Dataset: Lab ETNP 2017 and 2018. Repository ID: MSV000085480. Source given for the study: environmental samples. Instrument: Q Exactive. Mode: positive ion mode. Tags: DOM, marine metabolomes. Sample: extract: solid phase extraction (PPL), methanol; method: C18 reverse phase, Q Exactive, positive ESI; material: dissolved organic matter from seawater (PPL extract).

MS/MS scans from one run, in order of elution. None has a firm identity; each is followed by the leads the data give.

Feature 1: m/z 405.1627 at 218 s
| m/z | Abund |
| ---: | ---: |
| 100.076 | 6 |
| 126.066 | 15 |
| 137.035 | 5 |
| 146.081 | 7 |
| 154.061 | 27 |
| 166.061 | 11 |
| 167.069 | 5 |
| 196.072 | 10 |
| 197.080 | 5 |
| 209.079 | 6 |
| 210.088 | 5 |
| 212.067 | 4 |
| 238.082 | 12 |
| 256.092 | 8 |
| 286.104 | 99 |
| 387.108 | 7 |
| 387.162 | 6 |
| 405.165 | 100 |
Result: By mass alone: 154.061 C6H8N3O2+, 146.081 C6H12NO3+, 126.066 C5H8N3O+, 100.076 C5H10NO+. Candidate ion formulas, none certain: C15H25N4O9+ (92% of fragment height).

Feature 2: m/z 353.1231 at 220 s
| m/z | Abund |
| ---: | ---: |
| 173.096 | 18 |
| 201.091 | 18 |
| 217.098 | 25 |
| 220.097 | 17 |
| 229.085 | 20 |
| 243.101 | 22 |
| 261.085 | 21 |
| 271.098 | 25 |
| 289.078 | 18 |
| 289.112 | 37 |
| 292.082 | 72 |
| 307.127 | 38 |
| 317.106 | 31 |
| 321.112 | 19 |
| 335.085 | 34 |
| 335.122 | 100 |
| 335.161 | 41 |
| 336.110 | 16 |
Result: Ion formula probably C17H21O8+.

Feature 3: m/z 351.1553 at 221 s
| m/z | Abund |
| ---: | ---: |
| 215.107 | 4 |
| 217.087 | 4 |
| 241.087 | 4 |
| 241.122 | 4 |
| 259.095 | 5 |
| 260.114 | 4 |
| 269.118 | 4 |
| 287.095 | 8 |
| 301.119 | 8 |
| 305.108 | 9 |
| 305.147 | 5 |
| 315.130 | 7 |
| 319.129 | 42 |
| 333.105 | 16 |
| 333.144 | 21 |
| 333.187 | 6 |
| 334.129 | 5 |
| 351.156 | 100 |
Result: Ion formula probably C17H23N2O6+. (p = 0.85).
Peaks: 215.107 = C14H15O2+; 217.087 = C13H13O3+; 241.087 = C15H13O3+; 241.122 = C16H17O2+; 260.114 = C11H18NO6+ loss of C6H5N; 301.119 = C16H17N2O4+ loss of CH6O2; 319.129 = C16H19N2O5+ loss of CH4O; 333.144 = C17H21N2O5+ loss of H2O; 334.129 = C17H20NO6+ loss of NH3; 351.156 = C17H23N2O6+ precursor

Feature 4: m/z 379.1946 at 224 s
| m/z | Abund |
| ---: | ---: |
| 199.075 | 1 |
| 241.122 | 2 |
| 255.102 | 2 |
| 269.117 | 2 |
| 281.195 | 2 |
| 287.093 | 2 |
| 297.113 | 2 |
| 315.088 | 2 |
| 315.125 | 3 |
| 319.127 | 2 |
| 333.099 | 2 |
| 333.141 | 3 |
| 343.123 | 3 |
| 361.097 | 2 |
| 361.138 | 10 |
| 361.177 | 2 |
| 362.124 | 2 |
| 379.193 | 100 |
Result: Unassigned.

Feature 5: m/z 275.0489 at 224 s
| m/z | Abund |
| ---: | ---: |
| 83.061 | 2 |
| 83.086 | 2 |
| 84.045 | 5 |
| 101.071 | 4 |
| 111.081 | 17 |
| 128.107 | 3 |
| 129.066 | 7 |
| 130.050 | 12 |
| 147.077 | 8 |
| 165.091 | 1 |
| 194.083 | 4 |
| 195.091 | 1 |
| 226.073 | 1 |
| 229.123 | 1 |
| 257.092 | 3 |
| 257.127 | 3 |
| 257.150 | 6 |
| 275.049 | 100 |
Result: Composition C13H11N2O3S+; not identified further.

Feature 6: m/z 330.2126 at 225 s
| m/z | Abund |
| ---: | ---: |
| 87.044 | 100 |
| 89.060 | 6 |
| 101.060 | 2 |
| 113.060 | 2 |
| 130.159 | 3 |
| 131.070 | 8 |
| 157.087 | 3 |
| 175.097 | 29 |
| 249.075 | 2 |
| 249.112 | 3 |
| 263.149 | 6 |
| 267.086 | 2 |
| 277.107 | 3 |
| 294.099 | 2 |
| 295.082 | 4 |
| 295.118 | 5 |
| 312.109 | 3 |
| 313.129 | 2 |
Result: Ion formula probably C13H32NO8+. This ion alone may not settle the call. (p = 0.83).
Peaks: 87.044 = C4H7O2+; 89.060 = C4H9O2+; 131.070 = C6H11O3+; 175.097 = C8H15O4+; 263.149 = C12H23O6+ loss of CH9NO2

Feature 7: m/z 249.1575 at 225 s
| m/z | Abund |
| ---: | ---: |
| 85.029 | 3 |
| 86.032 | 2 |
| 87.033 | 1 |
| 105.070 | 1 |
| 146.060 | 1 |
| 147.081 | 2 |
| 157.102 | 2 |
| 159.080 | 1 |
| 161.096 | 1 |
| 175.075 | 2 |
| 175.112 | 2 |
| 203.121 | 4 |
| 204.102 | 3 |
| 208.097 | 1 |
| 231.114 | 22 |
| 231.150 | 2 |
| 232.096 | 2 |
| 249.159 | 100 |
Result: Ion formula probably C12H22N2NaO2+. This ion alone may not settle the call.

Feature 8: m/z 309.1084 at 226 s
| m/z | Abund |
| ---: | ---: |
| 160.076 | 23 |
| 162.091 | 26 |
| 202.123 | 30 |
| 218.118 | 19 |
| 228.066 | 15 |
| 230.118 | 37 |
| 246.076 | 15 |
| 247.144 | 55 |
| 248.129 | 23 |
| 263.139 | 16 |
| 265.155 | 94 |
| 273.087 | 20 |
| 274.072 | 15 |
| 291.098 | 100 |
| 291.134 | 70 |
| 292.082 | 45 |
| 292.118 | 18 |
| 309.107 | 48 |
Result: Ion formula probably C14H17N2O6+.

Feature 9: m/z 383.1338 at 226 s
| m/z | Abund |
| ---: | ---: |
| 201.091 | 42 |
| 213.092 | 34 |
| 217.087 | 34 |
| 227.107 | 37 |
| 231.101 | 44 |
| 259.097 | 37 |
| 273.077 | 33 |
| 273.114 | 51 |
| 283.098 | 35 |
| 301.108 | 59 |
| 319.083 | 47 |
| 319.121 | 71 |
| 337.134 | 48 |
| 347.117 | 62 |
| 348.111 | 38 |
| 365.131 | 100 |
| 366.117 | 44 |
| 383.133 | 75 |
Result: Likely formula C18H22O9 ([M+H]+, ion C18H23O9+). (p = 0.88).
Peaks: 201.091 = C13H13O2+; 213.092 = C14H13O2+; 217.087 = C13H13O3+; 227.107 = C15H15O2+; 231.101 = C14H15O3+; 259.097 = C15H15O4+; 273.077 = C15H13O5+; 283.098 = C17H15O4+; 301.108 = C17H17O5+ loss of CH6O4; 383.133 = C18H23O9+ precursor

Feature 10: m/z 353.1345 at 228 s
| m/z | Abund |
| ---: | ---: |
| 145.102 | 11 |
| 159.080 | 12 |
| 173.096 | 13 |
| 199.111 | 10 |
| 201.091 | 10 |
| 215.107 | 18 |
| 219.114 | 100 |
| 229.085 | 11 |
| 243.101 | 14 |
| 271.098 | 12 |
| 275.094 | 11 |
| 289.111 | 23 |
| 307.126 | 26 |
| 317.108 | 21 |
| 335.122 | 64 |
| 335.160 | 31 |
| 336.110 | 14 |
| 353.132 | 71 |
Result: Ion formula probably C16H21N2O7+.

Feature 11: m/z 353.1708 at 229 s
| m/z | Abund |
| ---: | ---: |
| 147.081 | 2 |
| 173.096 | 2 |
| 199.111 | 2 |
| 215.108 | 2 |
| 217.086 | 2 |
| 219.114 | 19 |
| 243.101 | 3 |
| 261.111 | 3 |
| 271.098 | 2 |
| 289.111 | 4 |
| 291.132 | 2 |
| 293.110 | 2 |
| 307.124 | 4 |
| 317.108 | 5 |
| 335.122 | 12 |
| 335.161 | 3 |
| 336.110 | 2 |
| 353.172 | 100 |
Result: Mass differences fit H2O to 335.161.

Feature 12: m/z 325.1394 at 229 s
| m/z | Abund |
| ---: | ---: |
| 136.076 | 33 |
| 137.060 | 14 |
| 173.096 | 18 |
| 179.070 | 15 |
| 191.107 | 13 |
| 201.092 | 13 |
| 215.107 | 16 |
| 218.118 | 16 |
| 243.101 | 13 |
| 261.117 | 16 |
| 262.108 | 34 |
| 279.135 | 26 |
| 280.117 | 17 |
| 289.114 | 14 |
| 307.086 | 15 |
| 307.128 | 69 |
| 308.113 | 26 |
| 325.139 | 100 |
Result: Composition C15H21N2O6+; not identified further. (p = 0.99).
Peaks: 136.076 = C8H10NO+; 137.060 = C8H9O2+; 173.096 = C12H13O+; 179.070 = C10H11O3+; 191.107 = C12H15O2+; 201.092 = C13H13O2+; 215.107 = C14H15O2+; 218.118 = C13H16NO2+; 262.108 = C14H16NO4+ loss of CH5NO2; 280.117 = C14H18NO5+ loss of CH3NO; 308.113 = C15H18NO6+ loss of NH3; 325.139 = C15H21N2O6+ precursor

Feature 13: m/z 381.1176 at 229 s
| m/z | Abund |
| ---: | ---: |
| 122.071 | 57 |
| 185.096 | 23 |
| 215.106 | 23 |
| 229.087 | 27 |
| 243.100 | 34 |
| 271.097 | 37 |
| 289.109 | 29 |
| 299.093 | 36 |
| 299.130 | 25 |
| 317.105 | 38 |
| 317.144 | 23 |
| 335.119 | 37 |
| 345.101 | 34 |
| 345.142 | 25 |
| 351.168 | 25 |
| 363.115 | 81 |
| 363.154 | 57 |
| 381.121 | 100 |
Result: Mass differences fit HCl to 345.142. By mass alone: 122.071 C6H8N3+.

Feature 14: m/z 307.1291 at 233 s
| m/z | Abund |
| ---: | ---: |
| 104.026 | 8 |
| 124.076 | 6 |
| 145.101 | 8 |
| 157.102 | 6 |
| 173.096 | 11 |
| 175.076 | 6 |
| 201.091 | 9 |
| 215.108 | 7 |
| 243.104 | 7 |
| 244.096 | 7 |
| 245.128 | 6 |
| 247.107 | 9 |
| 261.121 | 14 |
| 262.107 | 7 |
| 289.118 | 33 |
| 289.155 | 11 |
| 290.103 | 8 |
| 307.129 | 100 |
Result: Ion formula probably C15H19N2O5+. (p = 0.89).
Peaks: 104.026 = C7H4O+•; 124.076 = C7H10NO+; 145.101 = C11H13+; 157.102 = C12H13+; 173.096 = C12H13O+; 175.076 = C11H11O2+; 201.091 = C13H13O2+; 215.108 = C14H15O2+ loss of CH4N2O3; 244.096 = C14H14NO3+ loss of CH5NO2; 245.128 = C14H17N2O2+ loss of CH2O3; 262.107 = C14H16NO4+ loss of CH3NO; 289.118 = C15H17N2O4+ loss of H2O; 290.103 = C15H16NO5+ loss of NH3; 307.129 = C15H19N2O5+ precursor

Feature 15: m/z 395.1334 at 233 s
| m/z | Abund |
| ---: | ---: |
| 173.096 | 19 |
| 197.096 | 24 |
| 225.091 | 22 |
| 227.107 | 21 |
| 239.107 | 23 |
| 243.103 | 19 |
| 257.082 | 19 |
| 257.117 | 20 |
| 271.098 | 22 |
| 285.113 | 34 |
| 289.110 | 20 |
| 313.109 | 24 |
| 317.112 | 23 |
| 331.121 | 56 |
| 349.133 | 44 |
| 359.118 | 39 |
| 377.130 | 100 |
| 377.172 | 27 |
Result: Not annotated.

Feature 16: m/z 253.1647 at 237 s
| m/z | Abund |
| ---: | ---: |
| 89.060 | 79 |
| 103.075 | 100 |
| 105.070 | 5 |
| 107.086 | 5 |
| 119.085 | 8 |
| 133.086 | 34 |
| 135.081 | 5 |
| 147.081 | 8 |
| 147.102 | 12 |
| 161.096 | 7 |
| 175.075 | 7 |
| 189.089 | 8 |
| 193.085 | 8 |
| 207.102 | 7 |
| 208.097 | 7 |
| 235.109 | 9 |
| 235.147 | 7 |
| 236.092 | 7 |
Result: Candidate ion formulas, none certain: C11H25O6+ (58% of fragment height). The first would be C11H24O6 as [M+H]+. If C11H25O6+: fragments: 147.102 C7H15O3+, 135.081 C9H11O+, 133.086 C6H13O3+, 119.085 C9H11+, 107.086 C8H11+, 105.070 C8H9+, 103.075 C5H11O2+, 89.060 C4H9O2+.

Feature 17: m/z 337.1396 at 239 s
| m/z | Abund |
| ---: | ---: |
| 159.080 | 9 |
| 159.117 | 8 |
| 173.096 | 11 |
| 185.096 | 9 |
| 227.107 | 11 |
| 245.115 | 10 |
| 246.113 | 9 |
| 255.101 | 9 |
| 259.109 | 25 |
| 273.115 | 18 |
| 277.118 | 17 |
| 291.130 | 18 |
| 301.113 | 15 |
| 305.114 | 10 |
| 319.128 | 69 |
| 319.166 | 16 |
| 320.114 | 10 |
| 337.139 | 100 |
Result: Ion formula probably C16H21N2O6+. (p = 0.90).
Peaks: 159.080 = C11H11O+; 159.117 = C12H15+; 173.096 = C12H13O+; 185.096 = C13H13O+; 227.107 = C15H15O2+; 246.113 = C14H16NO3+ loss of C2H5NO3; 259.109 = C14H15N2O3+ loss of C2H6O3; 305.114 = C15H17N2O5+ loss of CH4O; 319.128 = C16H19N2O5+ loss of H2O; 320.114 = C16H18NO6+ loss of NH3; 337.139 = C16H21N2O6+ precursor

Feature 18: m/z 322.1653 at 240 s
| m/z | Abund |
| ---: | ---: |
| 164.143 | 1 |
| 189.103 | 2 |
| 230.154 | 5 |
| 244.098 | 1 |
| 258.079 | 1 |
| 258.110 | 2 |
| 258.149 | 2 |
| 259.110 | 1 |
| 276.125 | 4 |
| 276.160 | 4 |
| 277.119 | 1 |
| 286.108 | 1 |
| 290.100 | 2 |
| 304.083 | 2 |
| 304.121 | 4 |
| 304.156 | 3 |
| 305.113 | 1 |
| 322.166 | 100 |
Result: Likely formula C17H23NO5 ([M+H]+, ion C17H24NO5+).

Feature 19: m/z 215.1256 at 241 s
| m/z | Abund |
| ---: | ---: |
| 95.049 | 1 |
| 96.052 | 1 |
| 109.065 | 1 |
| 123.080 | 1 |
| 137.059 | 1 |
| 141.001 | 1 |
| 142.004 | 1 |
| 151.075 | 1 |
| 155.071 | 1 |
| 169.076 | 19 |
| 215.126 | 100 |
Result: Composition C9H20NaO4+; not identified further. This ion alone may not settle the call.

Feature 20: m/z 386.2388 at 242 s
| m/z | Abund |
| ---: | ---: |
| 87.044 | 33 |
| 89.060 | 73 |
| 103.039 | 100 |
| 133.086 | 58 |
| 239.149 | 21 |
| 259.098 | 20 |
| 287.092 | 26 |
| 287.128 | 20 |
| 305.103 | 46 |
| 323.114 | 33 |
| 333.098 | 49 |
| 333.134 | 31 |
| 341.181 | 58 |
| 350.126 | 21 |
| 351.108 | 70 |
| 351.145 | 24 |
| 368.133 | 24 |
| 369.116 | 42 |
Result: Composition C16H36NO9+; not identified further. This scan alone may not settle the call. Some main peaks are unassigned, so the spectrum may be mixed.

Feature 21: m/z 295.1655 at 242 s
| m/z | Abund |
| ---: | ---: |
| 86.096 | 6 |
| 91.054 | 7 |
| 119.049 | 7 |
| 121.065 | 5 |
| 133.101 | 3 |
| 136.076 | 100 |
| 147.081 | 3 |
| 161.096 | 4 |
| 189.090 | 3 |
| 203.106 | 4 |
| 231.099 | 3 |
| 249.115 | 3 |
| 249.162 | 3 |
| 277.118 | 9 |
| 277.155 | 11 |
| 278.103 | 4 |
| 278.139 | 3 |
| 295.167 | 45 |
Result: Tentatively H-Tyr-Leu-OH, CC(C)CC(NC(=O)C(N)Cc1ccc(O)cc1)C(=O)O or a related isomer (C15H22N2O4, [M+H]+). Likely class: Carboxylic acids and derivatives. (p = 0.51).
Peaks: 86.096 = C5H12N+; 91.054 = C7H7+; 119.049 = C8H7O+; 121.065 = C8H9O+; 136.076 = C8H10NO+; 277.155 = C15H21N2O3+ loss of H2O; 295.167 = C15H23N2O4+ precursor

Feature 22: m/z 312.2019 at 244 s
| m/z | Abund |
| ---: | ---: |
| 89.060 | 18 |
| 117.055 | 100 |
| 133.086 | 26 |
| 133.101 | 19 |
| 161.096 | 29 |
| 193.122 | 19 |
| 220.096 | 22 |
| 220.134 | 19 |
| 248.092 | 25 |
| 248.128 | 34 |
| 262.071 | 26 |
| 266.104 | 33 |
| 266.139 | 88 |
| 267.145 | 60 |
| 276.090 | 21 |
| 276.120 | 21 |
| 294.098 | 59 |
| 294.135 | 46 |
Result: Likely formula C13H26O7 ([M+NH4]+, ion C13H30NO7+).

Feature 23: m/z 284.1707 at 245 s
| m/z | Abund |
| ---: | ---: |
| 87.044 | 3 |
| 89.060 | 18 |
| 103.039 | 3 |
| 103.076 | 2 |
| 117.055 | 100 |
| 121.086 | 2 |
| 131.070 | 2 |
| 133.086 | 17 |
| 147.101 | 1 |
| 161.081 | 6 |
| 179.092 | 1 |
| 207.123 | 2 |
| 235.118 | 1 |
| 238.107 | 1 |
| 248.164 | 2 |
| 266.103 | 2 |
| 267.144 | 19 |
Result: [M+NH4]+ of C11H22O7; best candidate, uncertain: COC(=O)COCCOCCOCCOCCO. Likely class: Carboxylic acids and derivatives. (p = 0.69).
Peaks: 89.060 = C4H9O2+; 117.055 = C5H9O3+; 133.086 = C6H13O3+; 267.144 = C11H23O7+ loss of NH3
Chance of each structure for C11H22O7 [M+NH4]+: 69% COC(=O)COCCOCCOCCOCCO; 31% other

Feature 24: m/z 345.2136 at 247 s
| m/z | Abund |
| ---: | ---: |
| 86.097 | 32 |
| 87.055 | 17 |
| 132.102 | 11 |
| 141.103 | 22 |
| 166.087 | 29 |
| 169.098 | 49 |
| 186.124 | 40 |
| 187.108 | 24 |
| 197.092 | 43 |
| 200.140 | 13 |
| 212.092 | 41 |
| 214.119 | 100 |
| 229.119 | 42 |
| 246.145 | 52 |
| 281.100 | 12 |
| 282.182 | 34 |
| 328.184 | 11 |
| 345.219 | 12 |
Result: Tentatively Ile-Asn-Val, CCC(C)C(N)C(=O)NC(CC(N)=O)C(=O)NC(C(=O)O)C(C)C or a related isomer (C15H28N4O5, [M+H]+). Likely class: Polypeptides. (p = 0.51).
Peaks: 86.097 = C5H12N+; 87.055 = C3H7N2O+; 132.102 = C6H14NO2+; 141.103 = C7H13N2O+; 166.087 = C9H12NO2+; 169.098 = C8H13N2O2+; 186.124 = C8H16N3O2+; 187.108 = C8H15N2O3+; 197.092 = C9H13N2O3+; 200.140 = C9H18N3O2+; 212.092 = C10H14NO4+; 214.119 = C9H16N3O3+; 229.119 = C10H17N2O4+; 246.145 = C10H20N3O4+ loss of C5H9NO; 282.182 = C14H24N3O3+ loss of CH5NO2

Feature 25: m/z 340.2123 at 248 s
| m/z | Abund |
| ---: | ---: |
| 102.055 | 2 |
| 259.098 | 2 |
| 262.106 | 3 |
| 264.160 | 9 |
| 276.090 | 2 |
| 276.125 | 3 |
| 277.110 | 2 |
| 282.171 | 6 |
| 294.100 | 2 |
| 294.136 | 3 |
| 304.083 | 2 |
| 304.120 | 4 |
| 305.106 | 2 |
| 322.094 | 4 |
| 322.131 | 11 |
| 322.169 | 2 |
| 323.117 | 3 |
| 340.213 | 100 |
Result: Ion formula probably C18H30NO5+. This ion alone may not settle the call.
